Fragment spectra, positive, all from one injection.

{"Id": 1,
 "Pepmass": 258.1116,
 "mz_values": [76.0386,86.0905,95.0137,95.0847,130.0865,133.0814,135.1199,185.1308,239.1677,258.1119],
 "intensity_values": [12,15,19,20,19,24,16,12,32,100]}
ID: Ion formula C13H17NNaO3+; adduct and structure open. This ion alone may not settle the call. It comes off at 3.0 min.

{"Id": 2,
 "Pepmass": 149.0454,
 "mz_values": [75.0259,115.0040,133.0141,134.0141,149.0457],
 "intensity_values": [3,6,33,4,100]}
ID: Tentative composition C5H9O5+. This scan alone may not settle the call. It comes off at 2.8 min.
Peak assignments: 149.0457: C5H9O5+ precursor | 133.0141: C4H5O5+ (loss of CH4)

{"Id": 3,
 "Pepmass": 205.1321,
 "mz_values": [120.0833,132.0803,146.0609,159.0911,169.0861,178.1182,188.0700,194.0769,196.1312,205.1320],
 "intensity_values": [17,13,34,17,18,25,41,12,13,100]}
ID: Tentative composition C10H18N2NaO+. This scan alone may not settle the call. Some main peaks are unassigned, so the spectrum may be mixed. It comes off at 3.0 min.

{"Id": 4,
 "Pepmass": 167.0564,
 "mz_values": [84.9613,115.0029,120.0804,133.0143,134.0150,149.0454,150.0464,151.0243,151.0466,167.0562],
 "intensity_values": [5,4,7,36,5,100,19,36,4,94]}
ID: Tentative composition C6H15OS2+. This ion alone may not settle the call. It comes off at 2.8 min.
Peak assignments: 167.0562: C6H15OS2+ precursor | 151.0243: C5H11OS2+ (loss of CH4) | 149.0454: C6H13S2+ (loss of H2O) | 133.0143: C5H9S2+ (loss of CH6O)

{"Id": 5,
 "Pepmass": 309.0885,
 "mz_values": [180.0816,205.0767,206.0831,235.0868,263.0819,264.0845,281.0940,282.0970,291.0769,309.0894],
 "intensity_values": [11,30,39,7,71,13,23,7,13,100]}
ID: Tentatively Flazin, O=C(O)c1cc2c([nH]c3ccccc32)c(-c2ccc(CO)o2)n1 (C17H12N2O4, [M+H]+). It comes off at 3.0 min.
Peak assignments: 309.0894: C17H13N2O4+ precursor | 291.0769: C17H11N2O3+ (loss of H2O) | 281.0940: C16H13N2O3+ (loss of CO) | 263.0819: C16H11N2O2+ (loss of CH2O2) | 235.0868: C15H11N2O+ (loss of C2H2O3) | 206.0831: C14H10N2+• | 205.0767: C14H9N2+ (loss of C3H4O4) | 180.0816: C13H10N+ (loss of C4H3NO4)
Candidates for C17H12N2O4 [M+H]+, with the chance of each: Flazin, O=C(O)c1cc2c([nH]c3ccccc32)c(-c2ccc(CO)o2)n1: 0.50 | O=C1c2ncccc2-c2[nH]c(=O)c3cc(CO)c(CO)cc3c21: 0.03 | not listed: 0.47

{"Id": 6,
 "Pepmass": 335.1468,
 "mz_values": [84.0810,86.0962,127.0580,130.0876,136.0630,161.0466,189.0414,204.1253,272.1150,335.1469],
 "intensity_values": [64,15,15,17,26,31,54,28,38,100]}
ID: Tentatively Lipoyllysine, NC(CCCCNC(=O)CCCCC1CCSS1)C(=O)O (C14H26N2O3S2, [M+H]+). Likely class: Dithiolanes. It comes off at 2.7 min.
Peak assignments: 335.1469: C14H27N2O3S2+ precursor | 272.1150: C13H22NOS2+ (loss of CH5NO2) | 204.1253: C12H16N2O+• | 189.0414: C8H13OS2+ (loss of C6H14N2O2) | 161.0466: C7H13S2+ (loss of C7H14N2O3) | 136.0630: C7H8N2O+• | 127.0580: C7H11S+ | 86.0962: C5H12N+ | 84.0810: C5H10N+
Candidates for C14H26N2O3S2 [M+H]+, with the chance of each: Lipoyllysine, NC(CCCCNC(=O)CCCCC1CCSS1)C(=O)O: 0.57 | not listed: 0.43

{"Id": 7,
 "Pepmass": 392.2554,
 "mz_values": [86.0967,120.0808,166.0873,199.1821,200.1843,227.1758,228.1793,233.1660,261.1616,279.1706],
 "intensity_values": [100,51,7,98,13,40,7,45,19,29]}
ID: Tentatively Leu-Ile-Phe, CCC(C)C(NC(=O)C(N)CC(C)C)C(=O)NC(Cc1ccccc1)C(=O)O or a related isomer (C21H33N3O4, [M+H]+). Likely class: Polypeptides. It comes off at 2.8 min.
Peak assignments: 279.1706: C15H23N2O3+ (loss of C6H11NO) | 261.1616: C15H21N2O2+ (loss of C6H13NO2) | 233.1660: C14H21N2O+ (loss of C7H13NO3) | 227.1758: C12H23N2O2+ (loss of C9H11NO2) | 199.1821: C11H23N2O+ (loss of C10H11NO3) | 166.0873: C9H12NO2+ | 120.0808: C8H10N+ | 86.0967: C5H12N+
Candidates for C21H33N3O4 [M+H]+, with the chance of each: Leu-Leu-Phe, CC(C)CC(N)C(=O)NC(CC(C)C)C(=O)NC(Cc1ccccc1)C(=O)O: 0.14 | Ile-Leu-Phe, CCC(C)C(N)C(=O)NC(CC(C)C)C(=O)NC(Cc1ccccc1)C(=O)O: 0.05 | Ile-Ile-Phe, CCC(C)C(N)C(=O)NC(C(=O)NC(Cc1ccccc1)C(=O)O)C(C)CC: 0.04 | Leu-Ile-Phe, CCC(C)C(NC(=O)C(N)CC(C)C)C(=O)NC(Cc1ccccc1)C(=O)O: 0.03 | not listed: 0.74

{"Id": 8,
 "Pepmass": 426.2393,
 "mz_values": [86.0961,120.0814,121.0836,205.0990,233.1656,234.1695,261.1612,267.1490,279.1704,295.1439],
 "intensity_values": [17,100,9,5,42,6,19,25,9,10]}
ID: Tentatively Leu-Phe-Phe, CC(C)CC(N)C(=O)NC(Cc1ccccc1)C(=O)NC(Cc1ccccc1)C(=O)O or a related isomer (C24H31N3O4, [M+H]+). Likely class: Polypeptides. It comes off at 2.9 min.
Peak assignments: 295.1439: C18H19N2O2+ (loss of C6H13NO2) | 279.1704: C15H23N2O3+ (loss of C9H9NO) | 267.1490: C17H19N2O+ (loss of C7H13NO3) | 261.1612: C15H21N2O2+ (loss of C9H11NO2) | 233.1656: C14H21N2O+ (loss of C10H11NO3) | 120.0814: C8H10N+ | 86.0961: C5H12N+
Candidates for C24H31N3O4 [M+H]+, with the chance of each: Phe-Leu-Phe, CC(C)CC(NC(=O)C(N)Cc1ccccc1)C(=O)NC(Cc1ccccc1)C(=O)O: 0.25 | Leu-Phe-Phe, CC(C)CC(N)C(=O)NC(Cc1ccccc1)C(=O)NC(Cc1ccccc1)C(=O)O: 0.14 | Phe-Phe-Leu, CC(C)CC(NC(=O)C(Cc1ccccc1)NC(=O)C(N)Cc1ccccc1)C(=O)O: 0.04 | Phe-Ile-Phe, CCC(C)C(NC(=O)C(N)Cc1ccccc1)C(=O)NC(Cc1ccccc1)C(=O)O: 0.03 | not listed: 0.54

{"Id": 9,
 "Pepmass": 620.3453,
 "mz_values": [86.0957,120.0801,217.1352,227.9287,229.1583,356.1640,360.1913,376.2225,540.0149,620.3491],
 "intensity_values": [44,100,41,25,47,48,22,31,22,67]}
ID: Low-mass fragments fit 86.0957 C5H12N+. Often a marker: 86.0957 (leucine or isoleucine immonium); isomers are possible. It comes off at 3.0 min.

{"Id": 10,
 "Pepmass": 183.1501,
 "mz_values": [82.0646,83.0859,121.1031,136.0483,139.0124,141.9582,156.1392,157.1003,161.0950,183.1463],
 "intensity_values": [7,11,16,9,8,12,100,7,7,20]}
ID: Tentative composition C10H19N2O+. It comes off at 3.0 min.
Peak assignments: 156.1392: C9H18NO+ (loss of HCN) | 83.0859: C6H11+ (loss of C4H8N2O) | 82.0646: C5H8N+ (loss of C5H11NO)

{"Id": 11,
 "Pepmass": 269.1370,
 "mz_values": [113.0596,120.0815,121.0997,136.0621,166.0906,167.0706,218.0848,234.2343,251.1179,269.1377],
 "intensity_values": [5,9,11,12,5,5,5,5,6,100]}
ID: Low-mass fragments fit 120.0815 C8H10N+. Often a marker: 120.0815 (phenylalanine immonium); isomers are possible. It comes off at 3.0 min.

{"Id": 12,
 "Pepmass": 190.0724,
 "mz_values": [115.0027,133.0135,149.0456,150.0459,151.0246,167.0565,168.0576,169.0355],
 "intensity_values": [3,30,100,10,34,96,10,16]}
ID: Reads as siloxane background ion. It comes off at 2.8 min.

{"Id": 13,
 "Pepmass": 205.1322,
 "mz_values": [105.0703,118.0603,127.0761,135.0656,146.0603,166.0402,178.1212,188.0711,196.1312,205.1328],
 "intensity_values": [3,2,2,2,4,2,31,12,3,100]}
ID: Ion formula C10H18N2NaO+; adduct and structure open. This scan alone may not settle the call. It comes off at 3.0 min.
Peak assignments: 205.1328: C10H18N2NaO+ precursor | 178.1212: C9H17NNaO+ (loss of HCN) | 105.0703: C8H9+ (loss of C2H9N2NaO)

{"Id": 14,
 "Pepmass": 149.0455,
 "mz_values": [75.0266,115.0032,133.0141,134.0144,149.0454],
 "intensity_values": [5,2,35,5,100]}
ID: Tentative composition C5H9O5+. This scan alone may not settle the call. It comes off at 2.8 min.
Peak assignments: 149.0454: C5H9O5+ precursor | 133.0141: C4H5O5+ (loss of CH4) | 115.0032: C4H3O4+ (loss of CH6O)

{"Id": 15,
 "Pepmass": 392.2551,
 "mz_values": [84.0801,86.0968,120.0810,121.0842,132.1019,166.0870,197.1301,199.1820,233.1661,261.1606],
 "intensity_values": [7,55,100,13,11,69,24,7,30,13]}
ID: Tentatively Phe-Leu-Ile, CCC(C)C(NC(=O)C(CC(C)C)NC(=O)C(N)Cc1ccccc1)C(=O)O or a related isomer (C21H33N3O4, [M+H]+). It comes off at 2.8 min.
Peak assignments: 261.1606: C15H21N2O2+ (loss of C6H13NO2) | 233.1661: C14H21N2O+ (loss of C7H13NO3) | 199.1820: C11H23N2O+ (loss of C10H11NO3) | 166.0870: C9H12NO2+ | 132.1019: C6H14NO2+ | 120.0810: C8H10N+ | 86.0968: C5H12N+ | 84.0801: C5H10N+

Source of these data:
Organism: Eggerthella lenta
Acquired on: maXis
Preparation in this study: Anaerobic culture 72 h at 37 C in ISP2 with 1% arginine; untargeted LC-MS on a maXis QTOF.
Sample: strain: 22C; medium: ISP2 with 1% arginine; method: maXis; setting: anaerobic, 37 C; time: 72 h
Dataset: UCSF E lenta cultures of 30 isolates
Tags: culture
